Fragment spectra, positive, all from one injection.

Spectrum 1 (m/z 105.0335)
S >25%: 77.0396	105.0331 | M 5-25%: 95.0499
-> Ion formula C7H5O+; adduct and structure open. This scan alone may not settle the call. Elutes at 2.8 min.

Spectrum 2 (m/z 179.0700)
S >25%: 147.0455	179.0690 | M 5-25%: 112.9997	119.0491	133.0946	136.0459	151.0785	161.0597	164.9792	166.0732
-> Likely formula C10H10O3 ([M+H]+, ion C10H11O3+). Elutes at 2.9 min.

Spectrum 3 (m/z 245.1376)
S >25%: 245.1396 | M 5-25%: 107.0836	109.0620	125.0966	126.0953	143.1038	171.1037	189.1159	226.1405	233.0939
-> Ion formula C12H21O5+; adduct and structure open. This scan alone may not settle the call. Elutes at 2.9 min.

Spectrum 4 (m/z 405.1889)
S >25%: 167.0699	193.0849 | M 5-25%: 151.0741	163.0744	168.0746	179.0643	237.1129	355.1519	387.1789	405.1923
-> Likely formula C22H28O7 ([M+H]+, ion C22H29O7+). This scan alone may not settle the call. Elutes at 2.9 min.
Assigned peaks: 163.0744: C10H11O2+; 167.0699: C9H11O3+; 193.0849: C11H13O3+; 237.1129: C13H17O4+; 355.1519: C21H23O5+ (CH6O2 lost); 387.1789: C22H27O6+ (H2O lost); 405.1923: C22H29O7+ precursor

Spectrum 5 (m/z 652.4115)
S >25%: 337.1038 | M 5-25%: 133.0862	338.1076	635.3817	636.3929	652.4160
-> Ion formula probably C28H62NO15+. This scan alone may not settle the call. Elutes at 2.9 min.

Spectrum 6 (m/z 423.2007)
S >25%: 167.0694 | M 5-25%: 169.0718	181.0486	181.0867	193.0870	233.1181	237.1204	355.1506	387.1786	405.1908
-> Likely formula C22H30O8 ([M+H]+, ion C22H31O8+). Elutes at 2.9 min.
Candidates for C22H30O8 [M+H]+, with the chance of each: 5,5'-Dimethoxysecoisolariciresinol, COc1cc(CC(CO)C(CO)Cc2cc(OC)c(O)c(OC)c2)cc(OC)c1O, p=0.38; something else, p=0.62
Assigned peaks: 167.0694: C9H11O3+; 181.0486: C9H9O4+; 181.0867: C10H13O3+; 233.1181: C14H17O3+; 387.1786: C22H27O6+ (2 H2O lost); 405.1908: C22H29O7+ (H2O lost)

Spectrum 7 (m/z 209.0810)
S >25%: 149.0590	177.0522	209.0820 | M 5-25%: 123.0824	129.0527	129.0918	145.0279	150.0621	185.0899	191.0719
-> Ion formula C11H13O4+; adduct and structure open. Elutes at 2.9 min.

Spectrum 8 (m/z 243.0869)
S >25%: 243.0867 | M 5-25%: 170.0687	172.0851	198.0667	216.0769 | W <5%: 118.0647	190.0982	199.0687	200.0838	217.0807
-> Ion formula C12H11N4O2+; adduct and structure open. This scan alone may not settle the call. Elutes at 2.9 min.

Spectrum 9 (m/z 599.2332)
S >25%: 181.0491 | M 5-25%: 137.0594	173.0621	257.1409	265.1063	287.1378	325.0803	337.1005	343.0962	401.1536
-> Ion formula probably C28H39O14+. This scan alone may not settle the call. Elutes at 2.9 min.
Candidates for C28H38O14 [M+H]+, with the chance of each: ligraminol B, COc1cc(C2OC(c3cc(OC)c(O)c(OC)c3)C(COC3OC(CO)C(O)C(O)C3O)C2CO)cc(OC)c1O, p=0.13; COc1cc(C2OC(c3cc(OC)c(OC4OC(CO)C(O)C(O)C4O)c(OC)c3)C(CO)C2CO)cc(OC)c1O, p=0.07; something else, p=0.80
Assigned peaks: 137.0594: C8H9O2+; 181.0491: C9H9O4+; 265.1063: C14H17O5+

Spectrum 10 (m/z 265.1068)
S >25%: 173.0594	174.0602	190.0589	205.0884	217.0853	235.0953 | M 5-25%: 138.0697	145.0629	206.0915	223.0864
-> Ion formula C14H17O5+; adduct and structure open. Elutes at 2.9 min.

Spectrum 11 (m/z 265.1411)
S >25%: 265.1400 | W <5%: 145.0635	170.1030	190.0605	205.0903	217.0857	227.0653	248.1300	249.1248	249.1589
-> Ion formula probably C13H22NaO4+. This scan alone may not settle the call. Elutes at 2.9 min.

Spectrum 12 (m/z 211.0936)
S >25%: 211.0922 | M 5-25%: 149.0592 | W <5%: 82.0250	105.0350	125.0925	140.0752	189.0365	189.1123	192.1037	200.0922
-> Neutral losses: C3H2O3 to 125.0925. No confident formula. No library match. Elutes at 2.9 min.

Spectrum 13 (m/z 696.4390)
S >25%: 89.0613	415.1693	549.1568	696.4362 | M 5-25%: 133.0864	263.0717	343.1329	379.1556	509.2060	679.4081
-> Ion formula probably C30H66NO16+. This scan alone may not settle the call. Elutes at 2.9 min.

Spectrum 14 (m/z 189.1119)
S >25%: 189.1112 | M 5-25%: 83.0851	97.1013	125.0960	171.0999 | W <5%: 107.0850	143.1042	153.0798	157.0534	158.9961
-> Ion formula C9H17O4+; adduct and structure open. Likely class: Fatty Acyls. This scan alone may not settle the call. Elutes at 3.0 min.
Assigned peaks: 83.0851: C6H11+; 97.1013: C7H13+ (C2H4O4 lost); 107.0850: C8H11+ (CH6O4 lost); 125.0960: C8H13O+ (CH2O2 + H2O lost); 189.1112: C9H17O4+ precursor

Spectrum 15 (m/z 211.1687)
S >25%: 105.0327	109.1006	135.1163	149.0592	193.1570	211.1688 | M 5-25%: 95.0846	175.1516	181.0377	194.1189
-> Ion formula C13H23O2+; adduct and structure open. May be an in-source fragment. Elutes at 3.0 min.

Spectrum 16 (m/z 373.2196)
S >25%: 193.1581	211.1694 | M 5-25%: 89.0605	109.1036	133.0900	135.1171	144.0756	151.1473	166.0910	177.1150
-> Tentatively CC1=C(CCC(C)OC2OC(CO)C(O)C(O)C2O)C(C)(C)CC(=O)C1 or a related isomer (C19H32O7, [M+H]+). Likely class: Fatty Acyls. This scan alone may not settle the call. Elutes at 3.0 min.
Candidates for C19H32O7 [M+H]+, with the chance of each: CC1=C(CCC(C)OC2OC(CO)C(O)C(O)C2O)C(C)(C)CC(=O)C1, p=0.52; something else, p=0.48
Assigned peaks: 89.0605: C4H9O2+; 135.1171: C10H15+; 151.1473: C11H19+; 193.1581: C13H21O+; 211.1694: C13H23O2+

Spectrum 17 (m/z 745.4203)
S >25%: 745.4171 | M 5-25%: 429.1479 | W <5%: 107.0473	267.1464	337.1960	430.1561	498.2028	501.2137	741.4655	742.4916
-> Ion formula probably C32H66NaO17+. Another ion of the same compound would help confirm this. Elutes at 3.0 min.

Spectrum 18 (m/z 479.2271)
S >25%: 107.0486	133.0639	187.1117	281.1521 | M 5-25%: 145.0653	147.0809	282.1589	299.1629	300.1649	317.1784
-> Tentatively OCC1OC(OC(CCc2ccc(O)cc2)CC(O)CCc2ccc(O)cc2)C(O)C(O)C1O or a related isomer (C25H34O9, [M+H]+). Elutes at 3.0 min.
Candidates for C25H34O9 [M+H]+, with the chance of each: OCC1OC(OC(CCc2ccc(O)cc2)CC(O)CCc2ccc(O)cc2)C(O)C(O)C1O, p=0.32; OCC1OC(OC(CCc2ccc(O)cc2)C(O)CCCc2ccc(O)cc2)C(O)C(O)C1O, p=0.04; something else, p=0.64
Assigned peaks: 107.0486: C7H7O+; 133.0639: C9H9O+; 145.0653: C10H9O+; 147.0809: C10H11O+; 187.1117: C13H15O+; 281.1521: C19H21O2+; 299.1629: C19H23O3+

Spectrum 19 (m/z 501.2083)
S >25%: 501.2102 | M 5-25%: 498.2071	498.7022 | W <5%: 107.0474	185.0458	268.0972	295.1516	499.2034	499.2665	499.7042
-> Ion formula probably C25H34NaO9+. This scan alone may not settle the call. Elutes at 3.0 min.

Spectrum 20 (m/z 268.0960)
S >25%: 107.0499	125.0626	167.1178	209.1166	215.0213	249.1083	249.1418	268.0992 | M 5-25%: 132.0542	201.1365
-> Ion formula probably C16H14NO3+. This scan alone may not settle the call. Elutes at 3.0 min.

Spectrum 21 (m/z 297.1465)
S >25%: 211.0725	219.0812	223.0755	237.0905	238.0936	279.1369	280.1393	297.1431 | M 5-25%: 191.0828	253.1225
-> Ion formula C19H21O3+; adduct and structure open. This scan alone may not settle the call. Elutes at 3.0 min.

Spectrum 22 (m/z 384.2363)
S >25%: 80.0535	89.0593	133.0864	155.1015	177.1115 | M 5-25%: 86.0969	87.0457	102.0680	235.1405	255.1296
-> Ion formula probably C20H34NO6+. This scan alone may not settle the call. Elutes at 3.1 min.
Assigned peaks: 86.0969: C5H12N+; 89.0593: C4H9O2+; 133.0864: C6H13O3+; 177.1115: C8H17O4+

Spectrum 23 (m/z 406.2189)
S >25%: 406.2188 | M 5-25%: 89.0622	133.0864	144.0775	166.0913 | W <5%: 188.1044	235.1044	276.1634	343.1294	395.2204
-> Ion formula probably C20H33NNaO6+. Another ion of the same compound would help confirm this. Elutes at 3.1 min.

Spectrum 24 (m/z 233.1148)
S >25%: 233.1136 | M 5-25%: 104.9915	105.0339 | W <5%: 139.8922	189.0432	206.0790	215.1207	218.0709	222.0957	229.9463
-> Ion formula probably C12H18NaO3+. This scan alone may not settle the call. Elutes at 3.1 min.

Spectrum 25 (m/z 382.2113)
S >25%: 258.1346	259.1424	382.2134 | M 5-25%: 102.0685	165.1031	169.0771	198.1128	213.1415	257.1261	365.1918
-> Ion formula probably C22H28N3O3+. Elutes at 3.1 min.
Candidates for C22H24N2O3 [M+NH4]+, with the chance of each: CCCC1CC(=NOCc2ccccc2)CC2(O1)C(=O)Nc1ccccc12, p=0.10; something else, p=0.90
Assigned peaks: 198.1128: C10H16NO3+; 258.1346: C15H18N2O2+•; 259.1424: C15H19N2O2+; 382.2134: C22H28N3O3+ precursor

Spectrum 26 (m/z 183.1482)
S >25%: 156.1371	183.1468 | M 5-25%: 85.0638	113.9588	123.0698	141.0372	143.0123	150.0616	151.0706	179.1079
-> Likely formula C10H18N2O ([M+H]+, ion C10H19N2O+). This scan alone may not settle the call. Elutes at 3.1 min.
Assigned peaks: 85.0638: C5H9O+ (C5H10N2 lost); 156.1371: C9H18NO+ (HCN lost); 183.1468: C10H19N2O+ precursor

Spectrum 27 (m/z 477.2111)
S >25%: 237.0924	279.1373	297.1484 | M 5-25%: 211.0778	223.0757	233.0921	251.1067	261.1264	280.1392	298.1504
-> Ion formula probably C25H33O9+. This scan alone may not settle the call. Elutes at 3.2 min.
Assigned peaks: 223.0757: C15H11O2+; 251.1067: C17H15O2+; 261.1264: C19H17O+; 279.1373: C19H19O2+; 297.1484: C19H21O3+

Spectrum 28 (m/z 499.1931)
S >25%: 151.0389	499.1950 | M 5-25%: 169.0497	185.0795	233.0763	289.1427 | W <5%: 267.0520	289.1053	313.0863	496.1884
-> Likely formula C25H32O9 ([M+Na]+, ion C25H32NaO9+). Another ion of the same compound would help confirm this. Elutes at 3.2 min.
Assigned peaks: 151.0389: C8H7O3+; 169.0497: C8H9O4+; 289.1427: C17H21O4+; 499.1950: C25H32NaO9+ precursor

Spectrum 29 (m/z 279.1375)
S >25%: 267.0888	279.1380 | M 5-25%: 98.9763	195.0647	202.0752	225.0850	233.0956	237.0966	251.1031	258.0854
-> Ion formula C19H19O2+; adduct and structure open. This scan alone may not settle the call. Some main peaks are unassigned, so the spectrum may be mixed. Elutes at 3.2 min.

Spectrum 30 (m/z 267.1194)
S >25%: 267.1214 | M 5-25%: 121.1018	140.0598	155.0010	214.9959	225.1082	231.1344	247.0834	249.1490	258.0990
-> Ion formula probably C12H20NaO5+. This scan alone may not settle the call. Elutes at 3.2 min.

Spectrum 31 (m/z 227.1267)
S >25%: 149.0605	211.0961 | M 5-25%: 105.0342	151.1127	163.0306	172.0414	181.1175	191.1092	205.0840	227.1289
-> Ion formula C12H19O4+; adduct and structure open. This scan alone may not settle the call. Elutes at 3.2 min.
Candidates for C12H18O4 [M+H]+, with the chance of each: Senkyunolide N, CCCCC1OC(=O)C2=C1CCC(O)C2O, p=0.10; Phomopsiketone G, CCCC(O)C1OCC2=C1C(O)CCC2=O, p=0.08; something else, p=0.82
Assigned peaks: 105.0342: C7H5O+; 149.0605: C9H9O2+ (C3H10O2 lost); 211.0961: C11H15O4+ (CH4 lost); 227.1289: C12H19O4+ precursor

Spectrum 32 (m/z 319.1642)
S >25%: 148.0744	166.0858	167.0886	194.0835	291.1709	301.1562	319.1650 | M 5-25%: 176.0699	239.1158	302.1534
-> Ion formula C17H23N2O4+; adduct and structure open. This scan alone may not settle the call. Elutes at 3.2 min.

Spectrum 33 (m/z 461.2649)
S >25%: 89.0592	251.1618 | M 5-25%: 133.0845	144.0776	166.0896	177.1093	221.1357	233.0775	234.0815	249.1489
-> Ion formula probably C25H37N2O6+. This scan alone may not settle the call. Elutes at 3.2 min.

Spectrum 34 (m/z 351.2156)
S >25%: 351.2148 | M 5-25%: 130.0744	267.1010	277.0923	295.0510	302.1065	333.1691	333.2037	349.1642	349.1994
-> Ion formula probably C20H31O5+. This scan alone may not settle the call. Elutes at 3.2 min.

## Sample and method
Source: Homo sapiens
MS platform: maXis
Material: feces
Study: Danone fermentation study
